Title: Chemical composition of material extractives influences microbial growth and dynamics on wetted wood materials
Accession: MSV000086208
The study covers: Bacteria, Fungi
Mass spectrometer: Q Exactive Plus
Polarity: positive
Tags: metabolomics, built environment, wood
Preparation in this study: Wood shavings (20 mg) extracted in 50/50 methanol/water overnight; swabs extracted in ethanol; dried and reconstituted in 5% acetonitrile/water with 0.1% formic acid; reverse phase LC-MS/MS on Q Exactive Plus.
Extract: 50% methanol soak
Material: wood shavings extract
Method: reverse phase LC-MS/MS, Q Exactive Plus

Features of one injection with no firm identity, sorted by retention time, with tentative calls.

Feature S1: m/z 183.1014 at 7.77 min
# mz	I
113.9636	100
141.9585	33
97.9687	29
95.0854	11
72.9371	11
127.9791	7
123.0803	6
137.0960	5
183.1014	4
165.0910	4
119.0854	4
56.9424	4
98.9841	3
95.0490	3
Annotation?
Best ion formula, uncertain: C10H15O3+. Much of the strong signal is not assigned to this ion.

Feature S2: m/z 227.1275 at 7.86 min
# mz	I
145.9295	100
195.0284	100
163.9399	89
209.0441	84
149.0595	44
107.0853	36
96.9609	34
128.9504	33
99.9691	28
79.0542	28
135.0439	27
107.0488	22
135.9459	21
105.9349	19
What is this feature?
Best ion formula, uncertain: C12H19O4+. This scan alone may not settle the call. Much of the strong signal is not assigned to this ion.

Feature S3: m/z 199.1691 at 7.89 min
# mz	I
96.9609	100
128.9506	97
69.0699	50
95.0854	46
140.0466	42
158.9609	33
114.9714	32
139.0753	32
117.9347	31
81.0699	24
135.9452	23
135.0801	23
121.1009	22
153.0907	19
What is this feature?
C12H23O2+; most likely C12H22O2 as [M+H]+. No structure assigned. Much of the strong signal is not assigned to this ion.

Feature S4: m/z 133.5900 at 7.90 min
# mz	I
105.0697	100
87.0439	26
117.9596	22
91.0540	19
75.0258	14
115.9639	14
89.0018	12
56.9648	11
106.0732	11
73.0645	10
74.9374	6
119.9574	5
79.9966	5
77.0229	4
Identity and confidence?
No confident match or formula.

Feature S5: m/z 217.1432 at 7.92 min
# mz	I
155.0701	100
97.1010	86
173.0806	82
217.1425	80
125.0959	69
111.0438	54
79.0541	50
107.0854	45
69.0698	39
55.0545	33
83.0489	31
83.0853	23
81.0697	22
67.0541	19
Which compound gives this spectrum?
[M+H]+ of C11H20O4; a weak lead is 10-Methoxy-10-oxodecanoic acid, COC(=O)CCCCCCCCC(=O)O or something close to it.
Peaks:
- 217.1425 C11H21O4+ (precursor)
- 173.0806 C8H13O4+ (C3H8 lost)
- 155.0701 C8H11O3+ (C3H10O lost)
- 125.0959 C8H13O+ (C3H8O3 lost)
- 111.0438 C6H7O2+
- 107.0854 C8H11+
- 97.1010 C7H13+
- 83.0853 C6H11+
- 83.0489 C5H7O+
- 81.0697 C6H9+
- 79.0541 C6H7+
- 69.0698 C5H9+
- 67.0541 C5H7+
- 55.0545 C4H7+

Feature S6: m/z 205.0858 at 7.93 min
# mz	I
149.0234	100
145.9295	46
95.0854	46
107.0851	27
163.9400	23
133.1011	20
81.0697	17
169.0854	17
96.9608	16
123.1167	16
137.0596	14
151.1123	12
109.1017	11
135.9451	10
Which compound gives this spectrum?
Best ion formula, uncertain: C12H13O3+.

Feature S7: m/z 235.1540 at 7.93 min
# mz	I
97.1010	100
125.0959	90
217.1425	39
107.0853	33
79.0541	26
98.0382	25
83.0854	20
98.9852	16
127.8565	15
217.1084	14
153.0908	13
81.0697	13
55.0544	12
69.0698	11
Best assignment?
A weak lead: MG 8:0;O, C11H22O5, [M+H]+.
Peaks:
- 217.1425 C11H21O4+ (H2O lost)
- 153.0908 C9H13O2+ (C2H10O3 lost)
- 125.0959 C8H13O+
- 107.0853 C8H11+
- 97.1010 C7H13+
- 83.0854 C6H11+
- 81.0697 C6H9+
- 79.0541 C6H7+
- 69.0698 C5H9+
- 55.0544 C4H7+

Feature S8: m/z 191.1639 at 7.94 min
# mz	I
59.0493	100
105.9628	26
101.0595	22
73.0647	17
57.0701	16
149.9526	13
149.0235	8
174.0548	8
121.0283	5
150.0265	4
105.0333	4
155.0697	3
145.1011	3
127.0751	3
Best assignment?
C10H23O3+; most likely C10H22O3 as [M+H]+. No structure assigned. Class: Organooxygen compounds.
Structure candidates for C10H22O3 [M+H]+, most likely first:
- 1-(1-butoxypropan-2-yloxy)propan-2-ol, CCCCOCC(C)OCC(C)O, p=18%
- 2-(2-butoxypropoxy)propan-1-ol, CCCCOC(C)COC(C)CO, p=5%
- none of these, p=77%
Peaks:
- 101.0595 C5H9O2+ (C5H14O lost)
- 73.0647 C4H9O+
- 59.0493 C3H7O+
- 57.0701 C4H9+

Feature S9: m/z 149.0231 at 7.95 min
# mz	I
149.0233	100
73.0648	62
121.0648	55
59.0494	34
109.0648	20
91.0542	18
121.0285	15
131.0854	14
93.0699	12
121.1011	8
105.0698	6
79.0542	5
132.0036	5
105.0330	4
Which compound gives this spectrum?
Best ion formula, uncertain: C8H5O3+. Possibly formed in the source. Much of the strong signal is not assigned to this ion.

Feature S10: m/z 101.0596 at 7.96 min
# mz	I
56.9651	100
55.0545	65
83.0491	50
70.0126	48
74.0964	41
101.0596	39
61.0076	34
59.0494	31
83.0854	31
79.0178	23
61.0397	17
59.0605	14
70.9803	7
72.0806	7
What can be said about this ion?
C5H9O2+; most likely C5H8O2 as [M+H]+. No structure assigned. Much of the strong signal is not assigned to this ion.

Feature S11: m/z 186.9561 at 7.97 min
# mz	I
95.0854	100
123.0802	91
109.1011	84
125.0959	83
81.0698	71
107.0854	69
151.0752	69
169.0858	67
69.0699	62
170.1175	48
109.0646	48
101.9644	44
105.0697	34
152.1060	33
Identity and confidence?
Likely inorganic or metal-containing ion. This scan alone may not settle the call.

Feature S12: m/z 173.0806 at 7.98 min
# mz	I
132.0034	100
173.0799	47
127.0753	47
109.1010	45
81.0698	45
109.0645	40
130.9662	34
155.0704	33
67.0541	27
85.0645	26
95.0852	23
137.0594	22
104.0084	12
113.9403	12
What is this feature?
Ion formula C8H13O4+; adduct and structure open. Possibly formed in the source.
Peaks:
- 173.0799 C8H13O4+ (precursor)
- 155.0704 C8H11O3+ (H2O lost)
- 137.0594 C8H9O2+ (2 H2O lost)
- 127.0753 C7H11O2+ (CH2O2 lost)
- 109.0645 C7H9O+ (CH2O2 + H2O lost)
- 95.0852 C7H11+ (CH2O4 lost)
- 85.0645 C5H9O+ (C3H4O3 lost)
- 81.0698 C6H9+ (C2H4O4 lost)
- 67.0541 C5H7+

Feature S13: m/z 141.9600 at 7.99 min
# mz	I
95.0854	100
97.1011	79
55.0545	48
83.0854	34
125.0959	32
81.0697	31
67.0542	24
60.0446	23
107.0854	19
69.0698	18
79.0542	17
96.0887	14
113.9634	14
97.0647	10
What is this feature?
Unknown.

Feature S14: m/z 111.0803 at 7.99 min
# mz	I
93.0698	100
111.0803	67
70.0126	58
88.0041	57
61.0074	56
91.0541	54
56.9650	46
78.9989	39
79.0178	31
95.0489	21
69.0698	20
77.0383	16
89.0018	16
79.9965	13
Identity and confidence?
C7H11O+; most likely C7H10O as [M+H]+. No structure assigned.

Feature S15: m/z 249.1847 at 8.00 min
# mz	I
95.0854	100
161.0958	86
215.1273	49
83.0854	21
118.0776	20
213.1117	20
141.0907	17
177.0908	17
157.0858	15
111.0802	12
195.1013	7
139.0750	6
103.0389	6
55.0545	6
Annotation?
C16H25O2+; most likely C16H24O2 as [M+H]+. No structure assigned.
Peaks:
- 177.0908 C11H13O2+ (C5H12 lost)
- 161.0958 C11H13O+ (C5H12O lost)
- 141.0907 C8H13O2+
- 139.0750 C8H11O2+
- 118.0776 C9H10+•
- 111.0802 C7H11O+
- 95.0854 C7H11+
- 83.0854 C6H11+
- 55.0545 C4H7+

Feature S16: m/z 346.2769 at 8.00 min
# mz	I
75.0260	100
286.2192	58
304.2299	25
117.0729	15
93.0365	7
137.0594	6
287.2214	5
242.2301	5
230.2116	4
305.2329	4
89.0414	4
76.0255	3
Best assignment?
Precursor loses C3H6 to 304.2299. Candidate ion formulas, none certain: C19H40NO2S+ (score 0.66, explains 73%). Top candidate: [M+H]+ of C19H39NO2S. Under C19H40NO2S+: main product ions: 304.2299 C16H34NO2S+, 286.2192 C16H32NOS+, 230.2116 C13H28NO2+, 117.0729 C6H13S+, 93.0365 C3H9OS+, 89.0414 C4H9S+, 75.0260 C3H7S+.

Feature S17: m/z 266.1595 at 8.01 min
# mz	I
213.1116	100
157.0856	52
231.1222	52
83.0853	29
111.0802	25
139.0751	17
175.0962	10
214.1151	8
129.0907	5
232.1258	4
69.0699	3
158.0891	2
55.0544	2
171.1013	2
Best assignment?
A weak lead: MG 8:1;O2, C11H20O6, [M+NH4]+.
Peaks:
- 231.1222 C11H19O5+ (H2O + NH3 lost)
- 213.1116 C11H17O4+ (2 H2O + NH3 lost)
- 175.0962 C8H15O4+ (C3H9NO2 lost)
- 157.0856 C8H13O3+
- 139.0751 C8H11O2+
- 129.0907 C7H13O2+
- 111.0802 C7H11O+
- 83.0853 C6H11+

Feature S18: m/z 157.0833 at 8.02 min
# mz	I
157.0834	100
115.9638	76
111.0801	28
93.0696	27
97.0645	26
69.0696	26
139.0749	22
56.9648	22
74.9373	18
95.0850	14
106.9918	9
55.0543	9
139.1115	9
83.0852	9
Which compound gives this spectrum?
Ion formula C6H14NaO3+; adduct and structure open. This ion alone may not settle the call.

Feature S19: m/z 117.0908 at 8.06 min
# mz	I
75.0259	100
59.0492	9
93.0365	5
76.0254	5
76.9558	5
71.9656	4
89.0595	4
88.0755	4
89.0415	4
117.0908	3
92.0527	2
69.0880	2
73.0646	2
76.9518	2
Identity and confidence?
Ion formula C6H13O2+; adduct and structure open. Possibly formed in the source. Much of the strong signal is not assigned to this ion.

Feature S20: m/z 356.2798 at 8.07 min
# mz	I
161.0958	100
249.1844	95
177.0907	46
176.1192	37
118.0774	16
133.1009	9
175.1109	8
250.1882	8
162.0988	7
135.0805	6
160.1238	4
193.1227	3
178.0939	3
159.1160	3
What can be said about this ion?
Tentatively 1,4-bis(2-tert-butylperoxypropan-2-yl)benzene, CC(C)(C)OOC(C)(C)c1ccc(C(C)(C)OOC(C)(C)C)cc1 (C20H34O4, [M+NH4]+).
Structure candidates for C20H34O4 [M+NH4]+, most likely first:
- 1,4-bis(2-tert-butylperoxypropan-2-yl)benzene, CC(C)(C)OOC(C)(C)c1ccc(C(C)(C)OOC(C)(C)C)cc1, p=56%
- none of these, p=44%
Peaks:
- 177.0907 C11H13O2+
- 176.1192 C12H16O+•
- 175.1109 C12H15O+
- 161.0958 C11H13O+
- 135.0805 C9H11O+
- 133.1009 C10H13+
- 118.0774 C9H10+•

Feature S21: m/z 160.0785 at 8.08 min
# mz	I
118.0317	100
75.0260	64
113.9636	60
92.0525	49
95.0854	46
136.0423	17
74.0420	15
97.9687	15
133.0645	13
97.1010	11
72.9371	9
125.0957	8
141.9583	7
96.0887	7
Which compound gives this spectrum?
Precursor loses C3H6 to 118.0317. By mass alone: 97.1010 C7H13+, 95.0854 C7H11+.

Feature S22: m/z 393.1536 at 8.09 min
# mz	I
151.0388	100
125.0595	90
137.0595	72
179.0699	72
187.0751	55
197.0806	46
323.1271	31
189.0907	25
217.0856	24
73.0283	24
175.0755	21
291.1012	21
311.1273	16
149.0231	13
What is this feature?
Best ion formula, uncertain: C20H25O8+.
Peaks:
- 311.1273 C19H19O4+ (CH6O4 lost)
- 291.1012 C19H15O3+
- 217.0856 C13H13O3+
- 197.0806 C10H13O4+
- 189.0907 C12H13O2+
- 187.0751 C12H11O2+
- 179.0699 C10H11O3+
- 175.0755 C11H11O2+
- 151.0388 C8H7O3+
- 149.0231 C8H5O3+
- 137.0595 C8H9O2+
- 125.0595 C7H9O2+
- 73.0283 C3H5O2+

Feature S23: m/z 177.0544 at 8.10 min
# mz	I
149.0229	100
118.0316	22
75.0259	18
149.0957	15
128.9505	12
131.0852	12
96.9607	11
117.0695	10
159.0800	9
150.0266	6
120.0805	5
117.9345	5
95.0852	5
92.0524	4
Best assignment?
Likely Monoethyl phthalate, CCOC(=O)c1ccccc1C(=O)O or a close isomer (C10H10O4, [M+H-H2O]+).
Structure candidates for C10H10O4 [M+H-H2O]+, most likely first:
- Monoethyl phthalate, CCOC(=O)c1ccccc1C(=O)O, p=49%
- none of these, p=51%
Peaks:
- 149.0229 C8H5O3+ (C2H4 lost)

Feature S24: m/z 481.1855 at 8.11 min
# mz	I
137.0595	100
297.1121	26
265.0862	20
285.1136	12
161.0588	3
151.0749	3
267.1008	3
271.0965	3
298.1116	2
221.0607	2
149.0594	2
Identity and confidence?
Best ion formula, uncertain: C27H29O8+.
Peaks:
- 297.1121 C18H17O4+
- 265.0862 C17H13O3+
- 137.0595 C8H9O2+

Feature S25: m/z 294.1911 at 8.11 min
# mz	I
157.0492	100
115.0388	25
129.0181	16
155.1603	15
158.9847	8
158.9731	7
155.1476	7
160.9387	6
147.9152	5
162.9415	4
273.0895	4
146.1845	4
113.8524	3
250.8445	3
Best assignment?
Not annotated.

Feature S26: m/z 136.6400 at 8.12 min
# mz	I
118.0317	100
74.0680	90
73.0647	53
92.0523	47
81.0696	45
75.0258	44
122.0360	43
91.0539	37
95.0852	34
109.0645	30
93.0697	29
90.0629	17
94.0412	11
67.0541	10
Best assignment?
Unassigned.

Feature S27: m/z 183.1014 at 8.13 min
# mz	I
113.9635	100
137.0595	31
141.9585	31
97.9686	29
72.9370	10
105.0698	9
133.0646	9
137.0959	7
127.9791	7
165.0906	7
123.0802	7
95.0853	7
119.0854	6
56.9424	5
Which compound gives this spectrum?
Best ion formula, uncertain: C10H15O3+. Much of the strong signal is not assigned to this ion.

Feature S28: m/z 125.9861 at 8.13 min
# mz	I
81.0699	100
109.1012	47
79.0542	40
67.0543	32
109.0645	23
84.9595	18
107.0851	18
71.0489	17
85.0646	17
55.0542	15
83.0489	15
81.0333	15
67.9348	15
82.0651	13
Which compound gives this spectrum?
Not annotated.

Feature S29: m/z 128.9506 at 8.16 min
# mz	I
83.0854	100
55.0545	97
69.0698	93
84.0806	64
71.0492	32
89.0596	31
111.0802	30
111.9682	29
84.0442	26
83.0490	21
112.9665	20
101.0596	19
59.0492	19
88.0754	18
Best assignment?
No confident match or formula.
